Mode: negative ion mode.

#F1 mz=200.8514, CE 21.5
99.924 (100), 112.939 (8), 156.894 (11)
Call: Likely inorganic or metal-containing ion. A better scan would help confirm this. The spectrum may be mixed. Observed at 40.7 min.

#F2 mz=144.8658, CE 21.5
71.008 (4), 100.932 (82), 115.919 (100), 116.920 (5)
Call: Likely inorganic or metal-containing ion. The spectrum may be mixed. Observed at 40.7 min.

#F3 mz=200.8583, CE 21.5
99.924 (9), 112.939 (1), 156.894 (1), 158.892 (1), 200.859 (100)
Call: Likely inorganic or metal-containing ion. Observed at 40.7 min.

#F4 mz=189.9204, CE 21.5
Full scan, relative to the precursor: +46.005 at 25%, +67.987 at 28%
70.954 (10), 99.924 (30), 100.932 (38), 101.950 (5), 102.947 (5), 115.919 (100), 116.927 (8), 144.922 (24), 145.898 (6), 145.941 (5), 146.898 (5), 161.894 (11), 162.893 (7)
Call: Likely inorganic or metal-containing ion. Observed at 40.7 min.

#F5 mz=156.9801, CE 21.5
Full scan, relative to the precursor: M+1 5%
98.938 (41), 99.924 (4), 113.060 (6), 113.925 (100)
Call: Likely inorganic or metal-containing ion. Observed at 40.7 min.

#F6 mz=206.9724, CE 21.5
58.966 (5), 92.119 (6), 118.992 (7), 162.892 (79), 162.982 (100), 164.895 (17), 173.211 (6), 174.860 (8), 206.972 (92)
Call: Likely inorganic or metal-containing ion. Observed at 40.7 min.

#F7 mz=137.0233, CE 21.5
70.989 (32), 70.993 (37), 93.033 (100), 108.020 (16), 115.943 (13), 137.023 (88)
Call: Likely inorganic or metal-containing ion. A better scan would help confirm this. The spectrum may be mixed. Observed at 40.7 min.

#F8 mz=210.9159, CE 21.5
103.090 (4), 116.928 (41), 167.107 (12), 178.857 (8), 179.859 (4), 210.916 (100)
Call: Likely inorganic or metal-containing ion. Observed at 40.7 min.

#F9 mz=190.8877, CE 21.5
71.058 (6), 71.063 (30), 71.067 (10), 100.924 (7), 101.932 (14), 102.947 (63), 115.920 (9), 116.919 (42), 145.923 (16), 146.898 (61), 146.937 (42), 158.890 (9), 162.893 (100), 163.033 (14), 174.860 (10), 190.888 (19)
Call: Likely inorganic or metal-containing ion. The spectrum may be mixed. Observed at 40.7 min.

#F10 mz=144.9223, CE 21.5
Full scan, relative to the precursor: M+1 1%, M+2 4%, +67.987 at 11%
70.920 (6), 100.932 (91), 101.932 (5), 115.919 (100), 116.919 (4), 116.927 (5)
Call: Likely inorganic or metal-containing ion. Observed at 40.7 min.

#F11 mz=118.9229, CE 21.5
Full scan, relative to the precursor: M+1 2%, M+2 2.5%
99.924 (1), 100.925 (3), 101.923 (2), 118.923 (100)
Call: Likely inorganic or metal-containing ion. Observed at 40.7 min.

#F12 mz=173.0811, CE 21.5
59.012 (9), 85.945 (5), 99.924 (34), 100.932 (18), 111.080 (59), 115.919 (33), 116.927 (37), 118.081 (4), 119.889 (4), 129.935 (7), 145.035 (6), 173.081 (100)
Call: Likely inorganic or metal-containing ion. Observed at 40.7 min.

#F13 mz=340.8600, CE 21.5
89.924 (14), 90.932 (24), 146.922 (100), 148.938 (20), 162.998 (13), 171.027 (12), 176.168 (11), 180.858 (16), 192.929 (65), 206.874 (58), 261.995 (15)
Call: Likely inorganic or metal-containing ion. Observed at 40.7 min.

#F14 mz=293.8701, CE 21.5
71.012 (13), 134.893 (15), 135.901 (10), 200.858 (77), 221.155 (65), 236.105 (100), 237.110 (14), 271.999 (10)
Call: Likely inorganic or metal-containing ion. The spectrum may be mixed. Observed at 40.7 min.

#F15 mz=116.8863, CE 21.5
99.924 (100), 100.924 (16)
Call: Likely inorganic or metal-containing ion. A better scan would help confirm this. The spectrum may be mixed. Observed at 40.7 min.

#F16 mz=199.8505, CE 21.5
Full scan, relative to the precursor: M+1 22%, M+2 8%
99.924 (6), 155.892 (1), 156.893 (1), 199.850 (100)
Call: Likely inorganic or metal-containing ion. A better scan would help confirm this. Observed at 40.7 min.

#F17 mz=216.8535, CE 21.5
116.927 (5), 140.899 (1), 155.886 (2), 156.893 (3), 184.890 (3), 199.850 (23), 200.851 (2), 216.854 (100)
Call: Likely inorganic or metal-containing ion. Observed at 40.7 min.

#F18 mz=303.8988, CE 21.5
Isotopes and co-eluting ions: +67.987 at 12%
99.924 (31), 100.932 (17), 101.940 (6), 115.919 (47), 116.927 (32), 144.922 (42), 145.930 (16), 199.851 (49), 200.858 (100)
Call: Likely inorganic or metal-containing ion. Observed at 40.7 min.

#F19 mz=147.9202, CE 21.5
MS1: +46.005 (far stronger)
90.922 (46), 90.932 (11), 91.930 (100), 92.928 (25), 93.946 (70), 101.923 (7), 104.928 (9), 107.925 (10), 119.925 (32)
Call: Likely inorganic or metal-containing ion. Observed at 40.8 min.

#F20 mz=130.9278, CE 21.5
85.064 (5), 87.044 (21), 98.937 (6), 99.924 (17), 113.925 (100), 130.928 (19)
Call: Likely inorganic or metal-containing ion. Observed at 40.8 min.

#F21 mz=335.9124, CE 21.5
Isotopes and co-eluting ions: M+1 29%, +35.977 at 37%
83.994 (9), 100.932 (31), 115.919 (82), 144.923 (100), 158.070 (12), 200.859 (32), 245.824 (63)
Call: Likely inorganic or metal-containing ion. Observed at 40.8 min.

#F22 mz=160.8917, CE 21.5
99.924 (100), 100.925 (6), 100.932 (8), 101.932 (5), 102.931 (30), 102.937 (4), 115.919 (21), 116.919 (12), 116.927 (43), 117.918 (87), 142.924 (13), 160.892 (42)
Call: Likely inorganic or metal-containing ion. The spectrum may be mixed. Observed at 40.8 min.

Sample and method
Source: Solanum lycopersicum
Acquired on: Thermo Q Exactive Plus Orbitrap
Preparation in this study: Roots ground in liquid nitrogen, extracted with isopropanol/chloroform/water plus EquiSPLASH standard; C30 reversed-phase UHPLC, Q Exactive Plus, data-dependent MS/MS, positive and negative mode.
Method: C30 reversed phase, negative mode
Extract: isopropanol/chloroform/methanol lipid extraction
Strain: Moneymaker
Material: roots
Treatment: control (no waterlogging)
Dataset: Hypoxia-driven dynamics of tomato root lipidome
